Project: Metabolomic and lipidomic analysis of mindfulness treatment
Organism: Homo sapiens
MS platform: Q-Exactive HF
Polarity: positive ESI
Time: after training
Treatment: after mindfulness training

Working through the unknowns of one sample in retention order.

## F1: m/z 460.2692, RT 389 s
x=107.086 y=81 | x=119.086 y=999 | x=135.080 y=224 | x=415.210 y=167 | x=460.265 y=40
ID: Low-mass fragments fit 119.086 C9H11+, 107.086 C8H11+.

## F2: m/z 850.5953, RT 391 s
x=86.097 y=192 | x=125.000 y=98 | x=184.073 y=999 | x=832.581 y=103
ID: Assigned ions: 184.073 C5H15NO4P+, 125.000 C2H6O4P+, 86.097 C5H12N+. Likely formula C48H84NO9P ([M+H]+, ion C48H85NO9P+). (p = 0.89)

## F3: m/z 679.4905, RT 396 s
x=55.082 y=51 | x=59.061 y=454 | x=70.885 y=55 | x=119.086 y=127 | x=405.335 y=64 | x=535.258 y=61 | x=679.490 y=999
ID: Low-mass fragments fit 119.086 C9H11+, 59.061 C2H7N2+.

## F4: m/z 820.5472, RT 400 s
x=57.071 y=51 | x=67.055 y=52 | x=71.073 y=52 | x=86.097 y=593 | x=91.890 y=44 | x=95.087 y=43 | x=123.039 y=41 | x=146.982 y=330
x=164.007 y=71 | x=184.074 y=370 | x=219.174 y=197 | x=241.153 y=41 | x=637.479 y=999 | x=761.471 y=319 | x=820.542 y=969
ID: Low-mass fragments fit 86.097 C5H12N+, 67.055 C5H7+. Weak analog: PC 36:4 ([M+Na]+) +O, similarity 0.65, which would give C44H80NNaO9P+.

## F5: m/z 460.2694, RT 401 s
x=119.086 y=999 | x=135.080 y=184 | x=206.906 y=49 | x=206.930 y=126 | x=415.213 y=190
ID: Losses from the precursor: C2H7N to 415.213. Candidate ion formulas, none certain: C26H38NO6+ (score 0.71, explains 72%). Under C26H38NO6+: assigned ions: 415.213 C24H31O6+, 135.080 C9H11O+, 119.086 C9H11+. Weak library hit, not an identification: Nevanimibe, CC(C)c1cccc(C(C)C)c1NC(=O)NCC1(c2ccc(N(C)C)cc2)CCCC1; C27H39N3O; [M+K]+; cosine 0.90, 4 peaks.

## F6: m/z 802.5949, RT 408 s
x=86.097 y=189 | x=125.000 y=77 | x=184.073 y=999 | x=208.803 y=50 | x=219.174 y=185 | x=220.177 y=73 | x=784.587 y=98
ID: Likely the lipid PC 36:2;O (C44H84NO9P, [M+H]+). (p = 0.82)

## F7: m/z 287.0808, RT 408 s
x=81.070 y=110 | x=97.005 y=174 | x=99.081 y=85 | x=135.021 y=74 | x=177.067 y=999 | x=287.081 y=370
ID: Fragments: 177.067 C7H14O3P+, 97.005 CH6O3P+. [M+H]+ of C9H20O6P2; a weak lead is CCC1(COP(C)(=O)OC)COP(C)(=O)OC1 or something close to it. (p = 0.53).
Chance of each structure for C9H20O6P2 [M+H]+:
- 48% CCC1(COP(C)(=O)OC)COP(C)(=O)OC1
- 52% not listed

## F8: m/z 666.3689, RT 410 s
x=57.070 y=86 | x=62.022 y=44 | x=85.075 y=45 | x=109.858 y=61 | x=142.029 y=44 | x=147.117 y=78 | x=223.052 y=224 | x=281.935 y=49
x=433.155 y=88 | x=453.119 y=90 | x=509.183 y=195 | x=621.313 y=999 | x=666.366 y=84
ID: Losses from the precursor: C2H7N to 621.313. Low-mass fragments fit 147.117 C11H15+, 57.070 C4H9+.

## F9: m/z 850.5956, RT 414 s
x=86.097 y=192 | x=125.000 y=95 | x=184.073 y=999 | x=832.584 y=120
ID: Likely formula C48H84NO9P ([M+H]+, ion C48H85NO9P+). (p = 0.89)

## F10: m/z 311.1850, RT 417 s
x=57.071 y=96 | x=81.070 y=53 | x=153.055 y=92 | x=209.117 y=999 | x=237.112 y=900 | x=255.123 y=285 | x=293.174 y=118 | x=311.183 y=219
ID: Losses from the precursor: C4H8 to 255.123. Likely formula C17H26O5 ([M+H]+, ion C17H27O5+). (p = 0.83)

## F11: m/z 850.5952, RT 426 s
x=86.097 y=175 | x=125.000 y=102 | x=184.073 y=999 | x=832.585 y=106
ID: Likely formula C48H84NO9P ([M+H]+, ion C48H85NO9P+). Class: Glycerophospholipids. (p = 0.89)

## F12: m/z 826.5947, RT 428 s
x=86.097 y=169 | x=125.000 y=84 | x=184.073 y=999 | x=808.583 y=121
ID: Likely formula C46H84NO9P ([M+H]+, ion C46H85NO9P+). (p = 0.86)

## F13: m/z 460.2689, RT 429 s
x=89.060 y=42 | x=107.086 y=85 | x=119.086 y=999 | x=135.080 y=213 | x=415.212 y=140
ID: Losses from the precursor: C2H7N to 415.212. Best ion formula, uncertain: C26H38NO6+. This scan alone may not settle the call. (p = 0.80)

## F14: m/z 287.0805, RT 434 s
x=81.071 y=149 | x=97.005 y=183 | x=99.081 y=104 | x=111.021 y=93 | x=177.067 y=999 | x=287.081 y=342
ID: [M+H]+ of C9H20O6P2; a weak lead is CCC1(COP(C)(=O)OC)COP(C)(=O)OC1 or something close to it. Class: Organooxygen compounds. (p = 0.53).
Chance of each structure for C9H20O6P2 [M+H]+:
- 48% CCC1(COP(C)(=O)OC)COP(C)(=O)OC1
- 52% not listed

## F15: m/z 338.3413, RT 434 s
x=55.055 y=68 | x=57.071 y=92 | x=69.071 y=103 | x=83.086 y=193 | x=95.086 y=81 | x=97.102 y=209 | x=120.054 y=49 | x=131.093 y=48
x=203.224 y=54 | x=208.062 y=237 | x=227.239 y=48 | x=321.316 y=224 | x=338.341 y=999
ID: Losses from the precursor: NH3 to 321.316. Fragments: 321.316 C22H41O+, 97.102 C7H13+, 95.086 C7H11+, 83.086 C6H11+, 69.071 C5H9+, 57.071 C4H9+. The ion is C22H44NO+. (p = 1.00)

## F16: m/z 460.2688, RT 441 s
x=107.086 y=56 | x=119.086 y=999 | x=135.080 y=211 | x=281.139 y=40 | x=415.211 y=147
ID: Low-mass fragments fit 119.086 C9H11+, 107.086 C8H11+.

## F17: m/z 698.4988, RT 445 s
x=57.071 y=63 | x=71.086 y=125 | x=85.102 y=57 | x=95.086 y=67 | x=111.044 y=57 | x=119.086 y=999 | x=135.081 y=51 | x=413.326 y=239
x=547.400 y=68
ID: Peaks explained: 413.326 C24H45O5+, 119.086 C9H11+. Best ion formula, uncertain: C42H68NO7+. (p = 0.64).
Chance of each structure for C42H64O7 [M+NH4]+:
- 33% CCCCCCCCCCCCCCCCCC(=O)OCC(O)C1OC(c2ccc(C)c(C)c2)OC2COC(c3ccc(C)c(C)c3)OC21
- 67% not listed

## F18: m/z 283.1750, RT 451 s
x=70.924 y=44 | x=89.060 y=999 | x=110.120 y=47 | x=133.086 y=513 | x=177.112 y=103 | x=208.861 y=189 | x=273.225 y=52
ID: Likely Hexaethylene glycol, OCCOCCOCCOCCOCCOCCO or a close isomer (C12H26O7, [M+H]+). (p = 0.79).
Chance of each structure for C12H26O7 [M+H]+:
- 46% Hexaethylene glycol, OCCOCCOCCOCCOCCOCCO
- 54% not listed

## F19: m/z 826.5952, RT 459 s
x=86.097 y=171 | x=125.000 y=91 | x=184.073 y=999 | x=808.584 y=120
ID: Main product ions: 184.073 C5H15NO4P+, 86.097 C5H12N+. Likely formula C46H84NO9P ([M+H]+, ion C46H85NO9P+). (p = 0.86)
